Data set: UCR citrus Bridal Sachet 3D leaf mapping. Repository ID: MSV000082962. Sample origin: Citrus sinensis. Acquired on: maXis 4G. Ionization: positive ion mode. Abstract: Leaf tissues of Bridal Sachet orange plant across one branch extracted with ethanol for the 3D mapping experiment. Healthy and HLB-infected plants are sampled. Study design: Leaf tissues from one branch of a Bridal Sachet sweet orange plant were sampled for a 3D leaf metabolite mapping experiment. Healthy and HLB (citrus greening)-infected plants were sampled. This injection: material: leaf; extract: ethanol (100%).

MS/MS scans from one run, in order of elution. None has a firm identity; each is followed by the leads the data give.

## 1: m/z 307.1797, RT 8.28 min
121.0325|1, 147.0562|3 = C8H7N2O+, 161.1309|34 = C12H17+, 162.1328|5, 177.1039|1, 223.0453|1, 223.1364|1, 227.1332|1, 238.9524|1, 277.1528|1, 282.0266|1, 305.1490|3, 305.2874|1, 307.1795|100 = precursor
ID: The ion is C20H23N2O+. Class: Diazanaphthalenes. This scan alone may not settle the call. Confidence 0.98.

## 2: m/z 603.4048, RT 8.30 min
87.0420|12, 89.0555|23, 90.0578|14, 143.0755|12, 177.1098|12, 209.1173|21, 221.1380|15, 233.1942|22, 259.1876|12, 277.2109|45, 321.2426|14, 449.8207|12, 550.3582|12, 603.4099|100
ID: Tentative composition C32H59O10+. This scan alone may not settle the call.

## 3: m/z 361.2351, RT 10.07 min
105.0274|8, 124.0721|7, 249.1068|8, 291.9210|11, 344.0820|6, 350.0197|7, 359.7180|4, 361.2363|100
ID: Tentative composition C22H33O4+. This scan alone may not settle the call.

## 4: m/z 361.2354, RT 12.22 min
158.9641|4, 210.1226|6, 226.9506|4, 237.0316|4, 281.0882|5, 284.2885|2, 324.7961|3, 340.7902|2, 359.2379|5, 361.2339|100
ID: Tentative composition C20H34NaO4+. This scan alone may not settle the call.

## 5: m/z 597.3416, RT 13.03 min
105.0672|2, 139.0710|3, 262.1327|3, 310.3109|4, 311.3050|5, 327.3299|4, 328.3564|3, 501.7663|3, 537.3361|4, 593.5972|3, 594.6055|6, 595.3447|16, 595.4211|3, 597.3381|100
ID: The ion is C30H54KO9+. Another ion of the same compound would help confirm this.

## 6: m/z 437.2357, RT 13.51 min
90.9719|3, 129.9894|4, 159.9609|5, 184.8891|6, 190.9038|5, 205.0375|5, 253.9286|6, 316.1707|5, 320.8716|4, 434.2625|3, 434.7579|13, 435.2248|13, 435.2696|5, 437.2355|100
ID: The ion is C18H38NaO10+. Another ion of the same compound would help confirm this.

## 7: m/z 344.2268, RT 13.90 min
82.9411|25, 89.0587|12 = C4H9O2+ (piece *CCOCCO), 133.0851|9, 173.9845|9, 203.0385|10, 208.0152|12, 216.9270|17, 258.0928|17, 277.0817|9, 307.1883|7, 309.2148|7, 327.1989|100 = C14H31O8+, 328.2053|30, 344.2302|17 = precursor
ID: [M+NH4]+ of C14H30O8: heptaethylene glycol, OCCOCCOCCOCCOCCOCCOCCO. Class: Organooxygen compounds. This scan alone may not settle the call. Confidence 0.91.
Possible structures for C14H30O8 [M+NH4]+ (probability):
  heptaethylene glycol, OCCOCCOCCOCCOCCOCCOCCO: 0.91
  none of these: 0.09

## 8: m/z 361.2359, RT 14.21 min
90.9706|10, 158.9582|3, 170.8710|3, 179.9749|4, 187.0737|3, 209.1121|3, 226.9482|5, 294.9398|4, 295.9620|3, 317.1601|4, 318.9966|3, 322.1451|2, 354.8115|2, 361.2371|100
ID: Tentative composition C20H34NaO4+. This scan alone may not settle the call.
